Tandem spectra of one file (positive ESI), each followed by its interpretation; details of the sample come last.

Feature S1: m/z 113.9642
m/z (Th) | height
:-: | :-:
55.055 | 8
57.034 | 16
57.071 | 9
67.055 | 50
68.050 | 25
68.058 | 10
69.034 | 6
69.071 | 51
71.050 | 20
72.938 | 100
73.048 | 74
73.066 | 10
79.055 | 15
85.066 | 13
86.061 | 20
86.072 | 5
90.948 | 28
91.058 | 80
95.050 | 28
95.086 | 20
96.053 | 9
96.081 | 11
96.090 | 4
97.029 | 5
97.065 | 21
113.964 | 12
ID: No confident formula. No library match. Elutes at 8.7 min.

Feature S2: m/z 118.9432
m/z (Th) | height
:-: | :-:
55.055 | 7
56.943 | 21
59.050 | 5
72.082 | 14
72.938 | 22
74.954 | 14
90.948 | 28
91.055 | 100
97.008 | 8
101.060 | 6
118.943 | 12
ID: Reads as iron adduct ion (FeCH3O3+). Confidence 0.97. Elutes at 8.8 min.

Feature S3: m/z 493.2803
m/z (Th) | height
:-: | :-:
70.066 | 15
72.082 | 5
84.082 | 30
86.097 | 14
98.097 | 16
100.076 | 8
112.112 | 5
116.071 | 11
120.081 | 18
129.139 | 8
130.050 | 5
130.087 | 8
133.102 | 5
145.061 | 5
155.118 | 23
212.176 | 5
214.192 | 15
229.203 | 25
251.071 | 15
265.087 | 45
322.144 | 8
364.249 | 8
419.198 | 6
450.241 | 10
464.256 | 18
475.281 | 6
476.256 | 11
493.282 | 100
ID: Best ion formula, uncertain: C28H37N4O4+. Class: 2-arylbenzofuran flavonoids. Confidence 0.65. Elutes at 9.7 min.
Chance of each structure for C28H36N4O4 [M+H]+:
- O=C1C2c3cc(ccc3OC2c2ccc(O)cc2)C2CC(O)=NCCCN1CCCCNCCCN2 0.43
- not listed 0.57
Fragment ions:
- 70.066: C4H8N+
- 72.082: C4H10N+
- 84.082: C5H10N+
- 86.097: C5H12N+
- 98.097: C6H12N+
- 100.076: C5H10NO+
- 112.112: C7H14N+
- 116.071: C5H10NO2+
- 120.081: C8H10N+
- 129.139: C7H17N2+
- 130.050: C5H8NO3+
- 130.087: C6H12NO2+
- 133.102: C10H13+
- 145.061: C5H9N2O3+
- 155.118: C8H15N2O+
- 212.176: C11H22N3O+
- 214.192: C11H24N3O+
- 229.203: C11H25N4O+
- 251.071: C16H11O3+
- 265.087: C17H13O3+
- 322.144: C20H20NO3+
- 419.198: C25H27N2O4+ (loss of C3H10N2)
- 450.241: C26H32N3O4+ (loss of C2H5N)
- 464.256: C27H34N3O4+ (loss of CH3N)
- 476.256: C28H34N3O4+ (loss of NH3)
- 493.282: precursor

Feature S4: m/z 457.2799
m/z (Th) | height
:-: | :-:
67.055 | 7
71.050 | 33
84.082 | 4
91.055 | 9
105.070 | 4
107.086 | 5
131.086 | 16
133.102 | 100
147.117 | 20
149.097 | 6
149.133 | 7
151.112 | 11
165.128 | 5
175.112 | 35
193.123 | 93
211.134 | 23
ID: Best ion formula, uncertain: C24H41O8+. Confidence 0.81. Elutes at 10.3 min.
Fragment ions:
- 67.055: C5H7+
- 71.050: C4H7O+
- 91.055: C7H7+
- 105.070: C8H9+
- 107.086: C8H11+
- 131.086: C10H11+
- 133.102: C10H13+
- 147.117: C11H15+
- 149.097: C10H13O+
- 149.133: C11H17+
- 151.112: C10H15O+
- 165.128: C11H17O+
- 175.112: C12H15O+
- 193.123: C12H17O2+
- 211.134: C12H19O3+

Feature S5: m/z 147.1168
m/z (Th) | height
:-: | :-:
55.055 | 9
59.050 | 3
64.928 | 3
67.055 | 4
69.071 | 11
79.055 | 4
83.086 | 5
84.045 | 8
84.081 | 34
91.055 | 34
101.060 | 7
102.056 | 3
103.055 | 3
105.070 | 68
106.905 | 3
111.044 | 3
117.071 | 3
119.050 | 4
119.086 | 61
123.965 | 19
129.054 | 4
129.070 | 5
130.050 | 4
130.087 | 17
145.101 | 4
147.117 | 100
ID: Neutral losses: C2H4 to 119.086, C3H6 to 105.070, C4H8 to 91.055, C6H6 to 69.071. Fragments with one fitting formula: 145.101 C11H13+, 119.086 C9H11+, 105.070 C8H9+, 91.055 C7H7+, 83.086 C6H11+, 79.055 C6H7+, 69.071 C5H9+, 67.055 C5H7+, 55.055 C4H7+. Commonly read as 91.055 (benzyl or tropylium), though other structures fit. No confident formula. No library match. Elutes at 10.3 min.

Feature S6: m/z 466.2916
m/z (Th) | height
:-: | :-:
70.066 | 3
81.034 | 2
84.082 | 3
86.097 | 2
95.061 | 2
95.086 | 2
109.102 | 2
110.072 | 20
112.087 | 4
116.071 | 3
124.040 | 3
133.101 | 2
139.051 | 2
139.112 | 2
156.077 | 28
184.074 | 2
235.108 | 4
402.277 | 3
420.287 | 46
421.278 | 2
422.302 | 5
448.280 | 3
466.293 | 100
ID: Best ion formula, uncertain: C24H40N3O6+. This scan alone may not settle the call. Confidence 0.69. Elutes at 10.5 min.
Fragment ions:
- 70.066: C4H8N+
- 81.034: C5H5O+
- 84.082: C5H10N+
- 86.097: C5H12N+
- 95.061: C5H7N2+
- 95.086: C7H11+
- 109.102: C8H13+
- 110.072: C5H8N3+
- 112.087: C5H10N3+
- 116.071: C5H10NO2+
- 124.040: C6H6NO2+
- 133.101: C10H13+
- 139.051: C6H7N2O2+
- 139.112: C9H15O+
- 156.077: C6H10N3O2+
- 235.108: C12H15N2O3+
- 402.277: C23H36N3O3+ (loss of CH2O2 + H2O)
- 420.287: C23H38N3O4+ (loss of CH2O2)
- 422.302: C23H40N3O4+ (loss of CO2)
- 466.293: precursor

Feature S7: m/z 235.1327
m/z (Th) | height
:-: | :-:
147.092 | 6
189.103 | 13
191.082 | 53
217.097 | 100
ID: Best ion formula, uncertain: C14H19O3+. This scan alone may not settle the call. Elutes at 10.5 min.

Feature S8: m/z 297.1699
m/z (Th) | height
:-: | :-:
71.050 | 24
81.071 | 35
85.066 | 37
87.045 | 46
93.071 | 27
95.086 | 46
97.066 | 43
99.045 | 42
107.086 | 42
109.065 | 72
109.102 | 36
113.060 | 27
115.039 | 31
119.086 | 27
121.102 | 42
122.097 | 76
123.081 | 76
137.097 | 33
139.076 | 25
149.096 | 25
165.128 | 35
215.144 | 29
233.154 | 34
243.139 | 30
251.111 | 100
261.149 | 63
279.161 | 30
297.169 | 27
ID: Best ion formula, uncertain: C16H25O5+. This scan alone may not settle the call. Confidence 0.82. Elutes at 11.8 min.
Fragment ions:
- 71.050: C4H7O+
- 81.071: C6H9+
- 85.066: C5H9O+
- 87.045: C4H7O2+
- 93.071: C7H9+
- 95.086: C7H11+
- 97.066: C6H9O+
- 99.045: C5H7O2+
- 107.086: C8H11+
- 109.065: C7H9O+
- 109.102: C8H13+
- 113.060: C6H9O2+
- 115.039: C5H7O3+
- 119.086: C9H11+
- 121.102: C9H13+
- 123.081: C8H11O+
- 137.097: C9H13O+
- 139.076: C8H11O2+
- 149.096: C10H13O+
- 165.128: C11H17O+
- 215.144: C15H19O+ (loss of CH6O4)
- 233.154: C15H21O2+ (loss of CH2O2 + H2O)
- 243.139: C16H19O2+ (loss of 3 H2O)
- 261.149: C16H21O3+ (loss of 2 H2O)
- 279.161: C16H23O4+ (loss of H2O)
- 297.169: precursor

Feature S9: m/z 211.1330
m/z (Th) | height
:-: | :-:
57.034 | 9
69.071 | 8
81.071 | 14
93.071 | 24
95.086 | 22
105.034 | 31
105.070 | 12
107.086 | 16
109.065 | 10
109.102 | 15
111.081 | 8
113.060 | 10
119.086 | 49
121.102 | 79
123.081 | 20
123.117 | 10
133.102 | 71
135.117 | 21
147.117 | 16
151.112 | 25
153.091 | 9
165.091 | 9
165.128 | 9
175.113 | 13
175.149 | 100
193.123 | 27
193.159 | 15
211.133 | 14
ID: Ion C12H19O3+, likely [M+H]+ of C12H18O3; structure open. Confidence 0.75. Elutes at 11.9 min.
Fragment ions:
- 57.034: C3H5O+
- 69.071: C5H9+
- 81.071: C6H9+
- 93.071: C7H9+
- 95.086: C7H11+
- 105.034: C7H5O+
- 105.070: C8H9+
- 107.086: C8H11+
- 109.065: C7H9O+
- 109.102: C8H13+
- 111.081: C7H11O+
- 113.060: C6H9O2+ (loss of C6H10O)
- 119.086: C9H11+ (loss of C3H8O3)
- 121.102: C9H13+ (loss of C3H6O3)
- 123.081: C8H11O+ (loss of C4H8O2)
- 123.117: C9H15+ (loss of C3H4O3)
- 133.102: C10H13+ (loss of C2H6O3)
- 135.117: C10H15+ (loss of C2H4O3)
- 147.117: C11H15+ (loss of CH2O2 + H2O)
- 151.112: C10H15O+ (loss of C2H4O2)
- 153.091: C9H13O2+ (loss of C3H6O)
- 165.091: C10H13O2+ (loss of C2H6O)
- 165.128: C11H17O+ (loss of CH2O2)
- 175.113: C12H15O+ (loss of 2 H2O)
- 193.123: C12H17O2+ (loss of H2O)
- 211.133: precursor

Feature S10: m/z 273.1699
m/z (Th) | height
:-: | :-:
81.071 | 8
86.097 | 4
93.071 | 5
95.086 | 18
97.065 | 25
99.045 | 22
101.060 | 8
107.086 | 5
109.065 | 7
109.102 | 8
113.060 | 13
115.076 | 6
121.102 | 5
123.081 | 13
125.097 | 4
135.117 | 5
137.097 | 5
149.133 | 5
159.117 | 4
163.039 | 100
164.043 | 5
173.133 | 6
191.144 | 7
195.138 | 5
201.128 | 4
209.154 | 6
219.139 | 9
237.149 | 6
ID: Best ion formula, uncertain: C14H25O5+. This scan alone may not settle the call. Much of the strong signal is not assigned to this ion. Elutes at 12.0 min.

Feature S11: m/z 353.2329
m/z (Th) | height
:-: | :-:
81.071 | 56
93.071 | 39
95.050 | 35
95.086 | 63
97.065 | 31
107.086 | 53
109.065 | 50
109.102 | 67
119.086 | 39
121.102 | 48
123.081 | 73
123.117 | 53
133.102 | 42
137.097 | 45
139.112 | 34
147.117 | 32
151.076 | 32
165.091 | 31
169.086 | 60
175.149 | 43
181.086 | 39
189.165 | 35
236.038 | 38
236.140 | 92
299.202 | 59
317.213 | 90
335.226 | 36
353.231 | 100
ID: Neutral losses: 2 H2O to 317.213, 3 H2O to 299.202. Fragments with one fitting formula: 147.117 C11H15+, 133.102 C10H13+, 123.117 C9H15+, 121.102 C9H13+, 119.086 C9H11+, 109.102 C8H13+, 109.065 C7H9O+, 107.086 C8H11+, 97.065 C6H9O+, 95.086 C7H11+, 95.050 C6H7O+, 93.071 C7H9+, 81.071 C6H9+. No confident formula. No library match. Elutes at 12.5 min.

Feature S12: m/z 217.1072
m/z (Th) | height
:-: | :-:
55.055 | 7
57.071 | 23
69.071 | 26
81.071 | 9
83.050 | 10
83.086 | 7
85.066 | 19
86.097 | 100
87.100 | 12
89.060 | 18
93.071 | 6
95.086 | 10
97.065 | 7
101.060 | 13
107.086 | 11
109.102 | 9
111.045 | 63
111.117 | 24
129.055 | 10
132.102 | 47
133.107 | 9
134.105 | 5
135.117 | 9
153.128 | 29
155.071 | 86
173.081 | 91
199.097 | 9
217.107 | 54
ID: Neutral losses: C5H8O4 to 85.066. Fragments with one fitting formula: 111.117 C8H15+, 111.045 C6H7O2+, 109.102 C8H13+, 107.086 C8H11+, 101.060 C5H9O2+, 97.065 C6H9O+, 95.086 C7H11+, 93.071 C7H9+, 89.060 C4H9O2+, 86.097 C5H12N+, 85.066 C5H9O+, 83.086 C6H11+, 83.050 C5H7O+, 81.071 C6H9+, 69.071 C5H9+, 57.071 C4H9+, 55.055 C4H7+. Commonly read as 89.060 (polyethylene glycol unit), 86.097 (leucine or isoleucine immonium), though other structures fit. No confident formula. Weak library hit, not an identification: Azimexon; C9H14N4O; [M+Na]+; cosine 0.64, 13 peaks. Elutes at 12.5 min.

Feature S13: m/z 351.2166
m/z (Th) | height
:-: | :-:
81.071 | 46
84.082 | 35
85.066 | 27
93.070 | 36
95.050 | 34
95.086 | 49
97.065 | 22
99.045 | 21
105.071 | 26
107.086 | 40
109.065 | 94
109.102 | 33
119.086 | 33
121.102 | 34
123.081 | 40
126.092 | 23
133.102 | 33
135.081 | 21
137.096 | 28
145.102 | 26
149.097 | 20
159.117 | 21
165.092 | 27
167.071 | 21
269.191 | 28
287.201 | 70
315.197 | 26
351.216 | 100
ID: Neutral losses: 2 H2O to 315.197, CH2O2 + H2O to 287.201. Fragments with one fitting formula: 159.117 C12H15+, 145.102 C11H13+, 135.081 C9H11O+, 133.102 C10H13+, 121.102 C9H13+, 119.086 C9H11+, 109.102 C8H13+, 109.065 C7H9O+, 107.086 C8H11+, 105.071 C8H9+, 99.045 C5H7O2+, 97.065 C6H9O+, 95.086 C7H11+, 95.050 C6H7O+, 93.070 C7H9+, 85.066 C5H9O+, 84.082 C5H10N+, 81.071 C6H9+. Commonly read as 84.082 (lysine or pipecolate immonium), though other structures fit. No confident formula. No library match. Elutes at 12.6 min.

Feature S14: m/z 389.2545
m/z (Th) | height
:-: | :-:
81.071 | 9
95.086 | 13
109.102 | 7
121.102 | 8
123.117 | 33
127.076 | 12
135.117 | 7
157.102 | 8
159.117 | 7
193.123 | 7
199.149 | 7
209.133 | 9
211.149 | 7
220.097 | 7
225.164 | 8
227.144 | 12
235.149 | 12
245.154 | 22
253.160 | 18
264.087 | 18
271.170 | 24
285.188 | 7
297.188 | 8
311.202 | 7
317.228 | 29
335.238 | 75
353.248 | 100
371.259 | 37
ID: Fragments with one fitting formula: 159.117 C12H15+, 157.102 C12H13+, 135.117 C10H15+, 123.117 C9H15+, 121.102 C9H13+, 109.102 C8H13+, 95.086 C7H11+, 81.071 C6H9+. No confident formula. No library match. Elutes at 13.4 min.

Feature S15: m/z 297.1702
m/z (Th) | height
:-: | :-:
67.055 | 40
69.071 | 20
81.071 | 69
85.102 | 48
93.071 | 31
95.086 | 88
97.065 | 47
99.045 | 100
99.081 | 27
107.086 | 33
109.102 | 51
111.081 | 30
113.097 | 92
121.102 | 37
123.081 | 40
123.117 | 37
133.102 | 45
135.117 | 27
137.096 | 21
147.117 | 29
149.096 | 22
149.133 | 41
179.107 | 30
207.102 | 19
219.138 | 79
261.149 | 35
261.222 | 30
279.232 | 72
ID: Composition C16H25O5+; not identified further. This scan alone may not settle the call. Confidence 0.97. Elutes at 13.4 min.
Fragment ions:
- 67.055: C5H7+
- 69.071: C5H9+
- 81.071: C6H9+
- 85.102: C6H13+
- 93.071: C7H9+
- 95.086: C7H11+
- 97.065: C6H9O+
- 99.045: C5H7O2+
- 99.081: C6H11O+
- 107.086: C8H11+
- 109.102: C8H13+
- 111.081: C7H11O+
- 113.097: C7H13O+
- 121.102: C9H13+
- 123.081: C8H11O+
- 123.117: C9H15+
- 133.102: C10H13+
- 135.117: C10H15+
- 137.096: C9H13O+
- 147.117: C11H15+
- 149.096: C10H13O+
- 149.133: C11H17+
- 179.107: C11H15O2+
- 207.102: C12H15O3+ (loss of C4H10O2)
- 219.138: C14H19O2+ (loss of C2H6O3)
- 261.149: C16H21O3+ (loss of 2 H2O)

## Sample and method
Species: Mus musculus
Instrument: Q-Exactive
Study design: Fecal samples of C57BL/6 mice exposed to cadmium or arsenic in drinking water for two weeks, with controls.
Sample metadata: material: feces; medium: drinking water; strain: C57BL/6; time: 2 weeks exposure; method: nanoLC Q-Exactive positive DDA
Study: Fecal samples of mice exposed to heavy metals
